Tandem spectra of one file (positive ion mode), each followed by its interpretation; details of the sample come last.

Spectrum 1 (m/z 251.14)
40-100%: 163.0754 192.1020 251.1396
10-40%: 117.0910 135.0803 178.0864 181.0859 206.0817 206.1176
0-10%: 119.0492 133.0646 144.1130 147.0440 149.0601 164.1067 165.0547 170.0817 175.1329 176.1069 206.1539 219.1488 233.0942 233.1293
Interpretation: Unknown. tR 46 s.

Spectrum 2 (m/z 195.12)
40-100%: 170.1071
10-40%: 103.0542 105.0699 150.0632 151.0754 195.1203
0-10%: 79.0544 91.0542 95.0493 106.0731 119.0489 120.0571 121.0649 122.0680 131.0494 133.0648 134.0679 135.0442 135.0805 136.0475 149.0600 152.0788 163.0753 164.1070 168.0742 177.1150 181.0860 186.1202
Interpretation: Low-mass fragments fit 105.0699 C8H9+, 91.0542 C7H7+, 79.0544 C6H7+. tR 39 s.

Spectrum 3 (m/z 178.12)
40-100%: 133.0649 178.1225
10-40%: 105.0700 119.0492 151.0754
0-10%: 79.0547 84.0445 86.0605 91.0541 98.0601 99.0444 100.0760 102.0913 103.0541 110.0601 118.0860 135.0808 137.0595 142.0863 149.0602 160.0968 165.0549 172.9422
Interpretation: Unassigned. tR 40 s.

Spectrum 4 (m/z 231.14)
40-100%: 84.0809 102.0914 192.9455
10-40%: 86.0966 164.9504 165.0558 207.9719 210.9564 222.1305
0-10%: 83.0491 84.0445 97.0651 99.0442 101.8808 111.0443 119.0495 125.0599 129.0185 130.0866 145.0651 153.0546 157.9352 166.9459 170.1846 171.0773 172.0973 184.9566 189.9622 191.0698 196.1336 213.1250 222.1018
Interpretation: Unassigned. tR 63 s.

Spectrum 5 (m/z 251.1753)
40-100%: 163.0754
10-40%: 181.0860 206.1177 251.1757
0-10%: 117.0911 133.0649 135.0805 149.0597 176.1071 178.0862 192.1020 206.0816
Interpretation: Unknown. tR 61 s.

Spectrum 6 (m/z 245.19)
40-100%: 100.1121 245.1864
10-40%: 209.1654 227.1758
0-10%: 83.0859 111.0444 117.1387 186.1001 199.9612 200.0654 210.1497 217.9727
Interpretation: Unknown. tR 46 s.

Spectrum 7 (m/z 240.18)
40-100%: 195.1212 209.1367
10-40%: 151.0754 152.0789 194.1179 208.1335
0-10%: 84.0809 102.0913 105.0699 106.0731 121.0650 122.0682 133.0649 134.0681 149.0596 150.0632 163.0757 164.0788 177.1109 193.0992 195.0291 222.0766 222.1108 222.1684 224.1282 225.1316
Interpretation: Tentative composition C13H23N2O2+. What was isolated is the M+1 isotope of that ion. tR 39 s.

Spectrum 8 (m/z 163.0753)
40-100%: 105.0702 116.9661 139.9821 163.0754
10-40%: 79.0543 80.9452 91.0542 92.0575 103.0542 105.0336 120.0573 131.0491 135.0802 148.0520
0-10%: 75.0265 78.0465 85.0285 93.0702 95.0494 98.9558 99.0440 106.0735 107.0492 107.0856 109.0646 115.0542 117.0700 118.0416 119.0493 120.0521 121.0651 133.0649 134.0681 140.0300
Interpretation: Low-mass fragments fit 107.0856 C8H11+, 105.0702 C8H9+, 103.0542 C8H7+, 95.0494 C6H7O+, 91.0542 C7H7+, 85.0285 C4H5O2+, 79.0543 C6H7+. tR 58 s.

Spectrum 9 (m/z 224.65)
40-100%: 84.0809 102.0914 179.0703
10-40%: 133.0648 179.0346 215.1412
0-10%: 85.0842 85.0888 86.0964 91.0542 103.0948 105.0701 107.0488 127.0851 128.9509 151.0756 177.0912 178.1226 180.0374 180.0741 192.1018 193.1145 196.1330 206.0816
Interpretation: No confident match or formula. tR 47 s.

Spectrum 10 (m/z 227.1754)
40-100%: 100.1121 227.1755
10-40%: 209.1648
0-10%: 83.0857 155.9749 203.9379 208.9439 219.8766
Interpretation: Low-mass fragments fit 100.1121 C6H14N+, 83.0857 C6H11+. tR 32 s.

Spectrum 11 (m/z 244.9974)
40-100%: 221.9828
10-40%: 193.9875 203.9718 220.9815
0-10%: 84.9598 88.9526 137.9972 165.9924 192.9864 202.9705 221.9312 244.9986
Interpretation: Reads as inorganic or metal-containing ion. (p = 0.80). tR 34 s.

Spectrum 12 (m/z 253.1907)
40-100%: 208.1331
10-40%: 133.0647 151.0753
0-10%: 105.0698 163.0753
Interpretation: Not annotated. tR 40 s.

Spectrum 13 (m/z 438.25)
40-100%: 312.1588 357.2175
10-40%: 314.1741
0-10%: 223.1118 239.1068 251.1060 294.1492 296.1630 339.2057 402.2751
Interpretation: No annotation. tR 66 s.

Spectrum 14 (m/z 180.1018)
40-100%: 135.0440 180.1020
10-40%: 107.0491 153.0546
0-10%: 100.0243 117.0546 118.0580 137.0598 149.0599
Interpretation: Unassigned. tR 38 s.

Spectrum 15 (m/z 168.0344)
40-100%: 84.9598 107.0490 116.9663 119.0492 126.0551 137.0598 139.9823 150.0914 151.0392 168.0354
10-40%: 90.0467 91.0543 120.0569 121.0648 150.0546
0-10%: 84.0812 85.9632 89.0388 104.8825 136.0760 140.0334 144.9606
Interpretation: Low-mass fragments fit 91.0543 C7H7+, 89.0388 C7H5+. tR 76 s.

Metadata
Source given for the study: environmental samples
Mass spectrometer: Q Exactive
Preparation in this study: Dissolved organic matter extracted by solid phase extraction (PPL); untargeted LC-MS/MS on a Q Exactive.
Extract: solid phase extraction PPL
Setting: coral reef incubation experiment
Material: coral reef dissolved organic matter (PPL extract)
Data set: Coral reef DOM - REACTOME Hawaii 2017
Keywords: Coral, Incubation, Marine DOM
Accession: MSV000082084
